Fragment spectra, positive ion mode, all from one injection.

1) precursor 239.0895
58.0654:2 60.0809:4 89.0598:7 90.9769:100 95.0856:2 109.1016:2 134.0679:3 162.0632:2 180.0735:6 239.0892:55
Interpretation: The ion is C10H16NaO5+. This ion alone may not settle the call. Much of the strong signal is not assigned to this ion. RT = 44 s

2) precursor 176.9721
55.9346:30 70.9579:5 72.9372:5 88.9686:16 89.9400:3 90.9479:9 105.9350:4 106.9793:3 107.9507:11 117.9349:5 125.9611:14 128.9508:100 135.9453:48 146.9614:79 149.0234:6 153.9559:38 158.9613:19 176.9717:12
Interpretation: Likely inorganic or metal-containing ion. RT = 104 s

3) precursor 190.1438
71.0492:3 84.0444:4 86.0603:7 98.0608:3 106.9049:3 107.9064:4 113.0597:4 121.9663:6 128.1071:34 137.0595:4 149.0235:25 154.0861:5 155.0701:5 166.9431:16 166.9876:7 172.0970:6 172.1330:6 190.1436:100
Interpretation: C9H20NO3+; most likely C9H19NO3 as [M+H]+. No structure assigned. RT = 138 s

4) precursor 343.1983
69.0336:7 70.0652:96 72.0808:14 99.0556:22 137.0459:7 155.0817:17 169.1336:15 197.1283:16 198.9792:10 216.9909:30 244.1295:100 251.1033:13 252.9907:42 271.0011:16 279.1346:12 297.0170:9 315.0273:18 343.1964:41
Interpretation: C15H27N4O5+; most likely C15H26N4O5 as [M+H]+. No structure assigned. RT = 144 s.
Assigned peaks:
69.0336 = C4H5O+
70.0652 = C4H8N+
72.0808 = C4H10N+
99.0556 = C4H7N2O+
137.0459 = C5H5N4O+
155.0817 = C7H11N2O2+
169.1336 = C9H17N2O+
197.1283 = C10H17N2O2+
244.1295 = C10H18N3O4+ (C5H9NO lost)
251.1033 = C12H15N2O4+ (C3H12N2O lost)
279.1346 = C14H19N2O4+ (CH8N2O lost)
343.1964 = C15H27N4O5+ precursor
Possible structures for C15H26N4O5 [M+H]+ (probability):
Val-Pro-Gln, CC(C)C(N)C(=O)N1CCCC1C(=O)NC(CCC(N)=O)C(=O)O (0.13)
CC(NC(=O)CNC(=O)C1CCCN1C(=O)C(N)C(C)C)C(=O)O (in silico) (0.05)
CC(NC(=O)C1CCCN1C(=O)C(N)C(C)C)C(=O)NCC(=O)O (in silico) (0.03)
none of these (0.79)

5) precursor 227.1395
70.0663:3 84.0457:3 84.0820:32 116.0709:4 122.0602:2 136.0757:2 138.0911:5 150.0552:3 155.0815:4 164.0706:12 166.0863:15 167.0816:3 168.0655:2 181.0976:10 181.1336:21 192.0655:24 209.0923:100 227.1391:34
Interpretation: C11H19N2O3+; most likely C11H18N2O3 as [M+H]+. No structure assigned. RT = 149 s

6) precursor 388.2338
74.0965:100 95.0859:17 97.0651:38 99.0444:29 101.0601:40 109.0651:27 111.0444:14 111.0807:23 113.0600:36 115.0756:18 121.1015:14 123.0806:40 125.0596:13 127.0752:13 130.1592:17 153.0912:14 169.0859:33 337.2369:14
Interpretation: Best ion formula, uncertain: C19H34NO7+. RT = 292 s.
Assigned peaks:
95.0859 = C7H11+
97.0651 = C6H9O+
99.0444 = C5H7O2+
101.0601 = C5H9O2+
109.0651 = C7H9O+
111.0444 = C6H7O2+
111.0807 = C7H11O+
113.0600 = C6H9O2+
115.0756 = C6H11O2+
121.1015 = C9H13+
123.0806 = C8H11O+
125.0596 = C7H9O2+
127.0752 = C7H11O2+
153.0912 = C9H13O2+
169.0859 = C9H13O3+

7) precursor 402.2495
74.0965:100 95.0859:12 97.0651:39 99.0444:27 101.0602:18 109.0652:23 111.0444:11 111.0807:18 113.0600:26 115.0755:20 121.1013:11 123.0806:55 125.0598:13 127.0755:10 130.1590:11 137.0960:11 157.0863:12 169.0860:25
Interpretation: Best ion formula, uncertain: C20H36NO7+. RT = 302 s.
Assigned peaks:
95.0859 = C7H11+
97.0651 = C6H9O+
99.0444 = C5H7O2+
101.0602 = C5H9O2+
109.0652 = C7H9O+
111.0444 = C6H7O2+
111.0807 = C7H11O+
113.0600 = C6H9O2+
115.0755 = C6H11O2+
121.1013 = C9H13+
123.0806 = C8H11O+
125.0598 = C7H9O2+
127.0755 = C7H11O2+
137.0960 = C9H13O+
157.0863 = C8H13O3+
169.0860 = C9H13O3+

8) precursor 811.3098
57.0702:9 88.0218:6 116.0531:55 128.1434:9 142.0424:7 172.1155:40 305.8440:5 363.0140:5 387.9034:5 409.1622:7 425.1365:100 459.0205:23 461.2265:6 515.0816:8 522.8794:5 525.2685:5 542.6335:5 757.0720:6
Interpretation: Low-mass fragments fit 128.1434 C8H18N+, 57.0702 C4H9+. Formula: undetermined. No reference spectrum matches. RT = 378 s

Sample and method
Source given for the study: Cyanobacteria
Instrument: Q Exactive
Preparation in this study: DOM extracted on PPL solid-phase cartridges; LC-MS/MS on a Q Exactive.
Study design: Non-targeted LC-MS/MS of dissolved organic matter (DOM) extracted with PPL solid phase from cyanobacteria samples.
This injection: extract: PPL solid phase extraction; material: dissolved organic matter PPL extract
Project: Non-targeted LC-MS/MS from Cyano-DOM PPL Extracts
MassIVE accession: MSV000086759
